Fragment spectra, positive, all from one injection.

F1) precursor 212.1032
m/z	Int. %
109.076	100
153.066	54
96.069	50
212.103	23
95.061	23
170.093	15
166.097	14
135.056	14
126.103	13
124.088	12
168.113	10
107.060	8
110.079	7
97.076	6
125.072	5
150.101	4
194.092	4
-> Likely N-Acetyl-3-methylhistidine, CC(=O)NC(Cc1cncn1C)C(=O)O (C9H13N3O3, [M+H]+). (p = 0.78). tR 12 s.
Ranked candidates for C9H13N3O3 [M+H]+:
- 78% N-Acetyl-3-methylhistidine, CC(=O)NC(Cc1cncn1C)C(=O)O
- 3% N-Acetyl-1-methyl-histidine, CC(=O)NC(Cc1cn(C)cn1)C(=O)O
- 19% other
Annotated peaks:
- 95.061 = C5H7N2+ (piece *Cc1cncn1C)
- 97.076 = C5H9N2+ (piece *Cc1cncn1C)
- 107.060 = C6H7N2+
- 109.076 = C6H9N2+
- 124.088 = C6H10N3+ (loss of C3H4O3)
- 125.072 = C6H9N2O+ (loss of C3H5NO2)
- 126.103 = C6H12N3+ (loss of C3H2O3)
- 135.056 = C7H7N2O+ (loss of C2H7NO2)
- 153.066 = C7H9N2O2+ (piece *C(Cc1cncn1C)C(=O)O)
- 166.097 = C8H12N3O+ (loss of CH2O2)
- 168.113 = C8H14N3O+ (loss of CO2)
- 170.093 = C7H12N3O2+ (loss of C2H2O)
- 212.103 = precursor

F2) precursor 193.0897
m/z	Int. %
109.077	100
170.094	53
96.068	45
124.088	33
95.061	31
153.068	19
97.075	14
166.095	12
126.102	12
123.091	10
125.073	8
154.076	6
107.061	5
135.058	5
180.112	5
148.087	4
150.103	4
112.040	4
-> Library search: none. No formula scored well. tR 13 s.

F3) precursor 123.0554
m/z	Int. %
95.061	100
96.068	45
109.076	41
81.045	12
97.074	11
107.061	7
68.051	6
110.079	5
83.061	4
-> Likely Nicotinamide, NC(=O)c1cccnc1 (C6H6N2O, [M+H]+). Class: Pyridines and derivatives. (p = 0.72). tR 13 s.
Ranked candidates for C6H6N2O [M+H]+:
- 72% Nicotinamide, NC(=O)c1cccnc1
- 8% 1,4-dihydrofuro[3,4-b]pyrrol-6-imine, N=C1OCc2cc[nH]c21
- 6% Isonicotinamide, NC(=O)c1ccncc1
- 3% 4H-furo[3,2-b]pyrrol-2-amine, Nc1cc2[nH]ccc2o1
- 11% other
Annotated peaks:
- 81.045 = C4H5N2+ (loss of C2H2O)
- 95.061 = C5H7N2+ (loss of CO)

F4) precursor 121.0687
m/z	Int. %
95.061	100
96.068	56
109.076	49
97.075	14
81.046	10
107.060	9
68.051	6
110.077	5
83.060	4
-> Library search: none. No formula scored well. tR 19 s.

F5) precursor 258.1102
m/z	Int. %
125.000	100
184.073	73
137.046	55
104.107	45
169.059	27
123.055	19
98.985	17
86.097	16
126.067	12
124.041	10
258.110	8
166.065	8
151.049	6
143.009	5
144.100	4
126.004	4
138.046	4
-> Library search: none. No formula scored well. By mass alone: 137.046 C5H5N4O+, 126.067 C5H8N3O+, 104.107 C5H14NO+, 86.097 C5H12N+. Often a marker: 104.107 (choline); isomers are possible. tR 19 s.

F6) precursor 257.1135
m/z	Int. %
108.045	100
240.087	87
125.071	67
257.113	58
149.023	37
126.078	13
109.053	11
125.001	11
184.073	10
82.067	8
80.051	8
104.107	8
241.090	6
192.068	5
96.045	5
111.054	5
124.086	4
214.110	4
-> [M+H]+ of C11H16N2O5; best candidate, uncertain: 1-(beta-Ribofuranosyl)-1,4-dihydronicotinamide, NC(=O)C1=CN(C2OC(CO)C(O)C2O)C=CC1. (p = 0.51). tR 25 s.
Ranked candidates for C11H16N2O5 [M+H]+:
- 51% 1-(beta-Ribofuranosyl)-1,4-dihydronicotinamide, NC(=O)C1=CN(C2OC(CO)C(O)C2O)C=CC1
- 4% O=C(NC1OC(CO)C(O)C1O)C1=CN=CCC1
- 45% other
Annotated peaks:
- 96.045 = C5H6NO+
- 104.107 = C5H14NO+
- 108.045 = C6H6NO+
- 109.053 = C6H7NO+•
- 125.071 = C6H9N2O+
- 149.023 = C8H5O3+
- 184.073 = C9H12O4+•
- 240.087 = C11H14NO5+ (loss of NH3)
- 257.113 = precursor

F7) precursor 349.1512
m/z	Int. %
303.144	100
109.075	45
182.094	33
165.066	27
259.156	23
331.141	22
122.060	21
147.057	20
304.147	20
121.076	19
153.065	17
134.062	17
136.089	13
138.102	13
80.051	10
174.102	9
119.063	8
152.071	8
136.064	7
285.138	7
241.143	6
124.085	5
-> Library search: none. No formula scored well. Mass differences fit H2O to 331.141. By mass alone: 152.071 C8H10NO2+, 122.060 C7H8NO+, 121.076 C7H9N2+. tR 37 s.

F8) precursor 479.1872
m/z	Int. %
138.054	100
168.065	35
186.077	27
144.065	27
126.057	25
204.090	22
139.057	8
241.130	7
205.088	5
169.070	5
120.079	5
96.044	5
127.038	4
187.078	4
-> [M+H-H2O]+ of C19H32N2O13; probably (NAG)(NAM)-None, CC(=O)NC1C(OC2C(CO)OC(O)C(NC(C)=O)C2OC(C)C(=O)O)OC(CO)C(O)C1O or a near isomer. Class: Organooxygen compounds. (p = 0.81). tR 37 s.
Ranked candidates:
- 48% (NAG)(NAM)-None, CC(=O)NC1C(OC2C(CO)OC(O)C(NC(C)=O)C2OC(C)C(=O)O)OC(CO)C(O)C1O as [M+H-H2O]+
- 7% (NAG)(anNAM)-None, CC(=O)NC1C(OC2C3COC(O3)C(NC(C)=O)C2OC(C)C(=O)O)OC(CO)C(O)C1O as [M+H]+
- 7% beta-MurNAc-(1->4)-GlcpNAc, CC(=O)NC1C(O)OC(CO)C(OC2OC(CO)C(O)C(OC(C)C(=O)O)C2NC(C)=O)C1O as [M+H-H2O]+
- 3% CC(=O)NC1C(OC(=O)C(C)OC2C(O)C(CO)OC(O)C2NC(C)=O)OC(CO)C(O)C1O as [M+H-H2O]+
- 35% other
Annotated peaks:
- 96.044 = C5H6NO+
- 127.038 = C6H7O3+
- 138.054 = C7H8NO2+
- 144.065 = C6H10NO3+
- 168.065 = C8H10NO3+
- 186.077 = C8H12NO4+
- 204.090 = C11H12N2O2+•
- 241.130 = C9H21O7+

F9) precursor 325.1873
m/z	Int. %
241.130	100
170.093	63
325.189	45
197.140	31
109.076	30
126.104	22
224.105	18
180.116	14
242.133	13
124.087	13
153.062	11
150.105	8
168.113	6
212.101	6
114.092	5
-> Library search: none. Ranked ion formulas (unconfirmed): C15H25N4O4+ 0.47. By mass alone: 170.093 C7H12N3O2+, 168.113 C8H14N3O+, 124.087 C6H10N3+, 109.076 C6H9N2+. tR 45 s.

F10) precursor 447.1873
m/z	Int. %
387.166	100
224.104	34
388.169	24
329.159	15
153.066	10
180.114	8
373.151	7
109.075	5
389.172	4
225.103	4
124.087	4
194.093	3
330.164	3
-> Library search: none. Ranked ion formulas (unconfirmed): C21H27N4O7+ 0.25. Mass differences fit C2H4O2 to 387.166. By mass alone: 153.066 C7H9N2O2+. tR 160 s.

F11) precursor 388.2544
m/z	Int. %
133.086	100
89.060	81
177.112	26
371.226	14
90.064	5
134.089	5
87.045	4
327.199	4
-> Likely Octaethylene glycol, OCCOCCOCCOCCOCCOCCOCCOCCO (C16H34O9, [M+NH4]+). (p = 0.89). tR 199 s.
Ranked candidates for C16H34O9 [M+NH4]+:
- 89% Octaethylene glycol, OCCOCCOCCOCCOCCOCCOCCOCCO
- 11% other
Annotated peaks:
- 89.060 = C4H9O2+ (piece *CCOCCO)
- 133.086 = C6H13O3+ (piece *CCOCCOCCO)
- 177.112 = C8H17O4+ (piece *CCOCCOCCOCCO)

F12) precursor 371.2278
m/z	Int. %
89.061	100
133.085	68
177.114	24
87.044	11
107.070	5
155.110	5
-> [M+H]+ of C16H34O9; best candidate, uncertain: Octaethylene glycol, OCCOCCOCCOCCOCCOCCOCCOCCO. This ion alone may not settle the call. (p = 0.52). tR 200 s.
Annotated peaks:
- 87.044 = C4H7O2+
- 89.061 = C4H9O2+
- 107.070 = C4H11O3+
- 133.085 = C6H13O3+

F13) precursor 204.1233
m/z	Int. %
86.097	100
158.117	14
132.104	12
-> The ion is C9H18NO4+. (p = 1.00). tR 203 s.
Annotated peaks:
- 86.097 = C5H12N+
- 158.117 = C8H16NO2+ (loss of CH2O2)

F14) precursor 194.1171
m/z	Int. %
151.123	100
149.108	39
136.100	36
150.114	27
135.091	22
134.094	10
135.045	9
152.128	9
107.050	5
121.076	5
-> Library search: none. No formula scored well. By mass alone: 135.091 C8H11N2+. tR 207 s.

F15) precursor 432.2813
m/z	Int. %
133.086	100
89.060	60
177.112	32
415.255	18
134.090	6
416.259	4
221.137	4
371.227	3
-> Likely Nonaethylene glycol, OCCOCCOCCOCCOCCOCCOCCOCCOCCO (C18H38O10, [M+NH4]+). Class: Organooxygen compounds. (p = 0.87). tR 209 s.
Ranked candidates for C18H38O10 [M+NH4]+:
- 87% Nonaethylene glycol, OCCOCCOCCOCCOCCOCCOCCOCCOCCO
- 13% other
Annotated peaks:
- 89.060 = C4H9O2+ (piece *CCOCCO)
- 133.086 = C6H13O3+ (piece *CCOCCOCCO)
- 177.112 = C8H17O4+ (piece *CCOCCOCCOCCO)
- 415.255 = C18H39O10+ (loss of NH3)

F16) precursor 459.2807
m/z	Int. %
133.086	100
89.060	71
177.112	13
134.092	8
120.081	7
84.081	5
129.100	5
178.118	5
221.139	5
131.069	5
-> Likely decaethylene glycol, OCCOCCOCCOCCOCCOCCOCCOCCOCCOCCO (C20H42O11, [M+H]+). (p = 0.89). tR 216 s.
Ranked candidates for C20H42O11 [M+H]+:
- 89% decaethylene glycol, OCCOCCOCCOCCOCCOCCOCCOCCOCCOCCO
- 11% other
Annotated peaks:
- 89.060 = C4H9O2+ (piece *CCOCCO)
- 133.086 = C6H13O3+ (piece *CCOCCOCCO)
- 177.112 = C8H17O4+ (piece *CCOCCOCCOCCO)
- 221.139 = C10H21O5+ (piece *CCOCCOCCOCCOCCO)

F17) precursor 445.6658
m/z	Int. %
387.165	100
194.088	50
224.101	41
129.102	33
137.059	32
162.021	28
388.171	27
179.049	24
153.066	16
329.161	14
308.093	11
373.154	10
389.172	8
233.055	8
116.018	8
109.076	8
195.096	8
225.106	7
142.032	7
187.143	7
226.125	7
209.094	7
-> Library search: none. No formula scored well. By mass alone: 153.066 C7H9N2O2+, 129.102 C6H13N2O+, 109.076 C6H9N2+. tR 219 s.

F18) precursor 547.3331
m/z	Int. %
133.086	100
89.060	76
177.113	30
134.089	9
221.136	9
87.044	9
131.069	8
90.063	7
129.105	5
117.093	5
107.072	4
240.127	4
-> Likely dodecaethylene glycol, OCCOCCOCCOCCOCCOCCOCCOCCOCCOCCOCCOCCO (C24H50O13, [M+H]+). Class: Organooxygen compounds. (p = 0.82). tR 229 s.
Ranked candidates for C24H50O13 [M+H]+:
- 82% dodecaethylene glycol, OCCOCCOCCOCCOCCOCCOCCOCCOCCOCCOCCOCCO
- 18% other
Annotated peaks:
- 87.044 = C4H7O2+
- 89.060 = C4H9O2+ (piece *CCOCCO)
- 133.086 = C6H13O3+ (piece *CCOCCOCCO)
- 177.113 = C8H17O4+ (piece *CCOCCOCCOCCO)

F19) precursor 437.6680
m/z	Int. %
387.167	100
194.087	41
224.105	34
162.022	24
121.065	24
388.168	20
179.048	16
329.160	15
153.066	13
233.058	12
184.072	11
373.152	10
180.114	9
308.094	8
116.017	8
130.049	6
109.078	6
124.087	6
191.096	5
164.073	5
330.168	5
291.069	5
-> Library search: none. No formula scored well. By mass alone: 124.087 C6H10N3+, 121.065 C8H9O+. tR 229 s.

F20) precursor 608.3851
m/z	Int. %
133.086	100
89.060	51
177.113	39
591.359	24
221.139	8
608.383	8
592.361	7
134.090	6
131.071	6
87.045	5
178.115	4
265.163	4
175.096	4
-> Likely HO-PEG13-OH, OCCOCCOCCOCCOCCOCCOCCOCCOCCOCCOCCOCCOCCO (C26H54O14, [M+NH4]+). (p = 0.86). tR 234 s.
Ranked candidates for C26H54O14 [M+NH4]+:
- 86% HO-PEG13-OH, OCCOCCOCCOCCOCCOCCOCCOCCOCCOCCOCCOCCOCCO
- 14% other
Annotated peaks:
- 87.045 = C4H7O2+
- 89.060 = C4H9O2+ (piece *CCOCCO)
- 131.071 = C6H11O3+
- 133.086 = C6H13O3+ (piece *CCOCCOCCO)
- 177.113 = C8H17O4+ (piece *CCOCCOCCOCCO)
- 221.139 = C10H21O5+ (piece *CCOCCOCCOCCOCCO)
- 591.359 = C26H55O14+ (loss of NH3)
- 608.383 = precursor

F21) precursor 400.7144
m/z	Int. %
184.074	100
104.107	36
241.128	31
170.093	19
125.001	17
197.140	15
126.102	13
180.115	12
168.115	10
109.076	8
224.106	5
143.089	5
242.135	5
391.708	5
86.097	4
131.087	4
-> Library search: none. No formula scored well. By mass alone: 170.093 C7H12N3O2+, 109.076 C6H9N2+, 104.107 C5H14NO+. Often a marker: 104.107 (choline); isomers are possible. tR 241 s.

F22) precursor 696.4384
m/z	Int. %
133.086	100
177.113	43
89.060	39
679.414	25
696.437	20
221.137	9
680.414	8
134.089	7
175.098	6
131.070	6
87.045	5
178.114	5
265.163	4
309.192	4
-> Likely HO-PEG15-OH, OCCOCCOCCOCCOCCOCCOCCOCCOCCOCCOCCOCCOCCOCCOCCO (C30H62O16, [M+NH4]+). (p = 0.76). tR 242 s.
Ranked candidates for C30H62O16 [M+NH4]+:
- 76% HO-PEG15-OH, OCCOCCOCCOCCOCCOCCOCCOCCOCCOCCOCCOCCOCCOCCOCCO
- 24% other
Annotated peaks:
- 89.060 = C4H9O2+ (piece *CCOCCO)
- 131.070 = C6H11O3+
- 133.086 = C6H13O3+ (piece *CCOCCOCCO)
- 175.098 = C8H15O4+
- 177.113 = C8H17O4+ (piece *CCOCCOCCOCCO)
- 679.414 = C30H63O16+ (loss of NH3)
- 696.437 = precursor

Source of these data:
Source given for the study: food metagenome
MS platform: maXis
Preparation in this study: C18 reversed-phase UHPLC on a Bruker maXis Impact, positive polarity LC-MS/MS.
Sample: material: Salmon; method: maXis Impact C18 RP-UHPLC positive mode; setting: food; rerun: yes
Title: GFOP CMI workshop test data
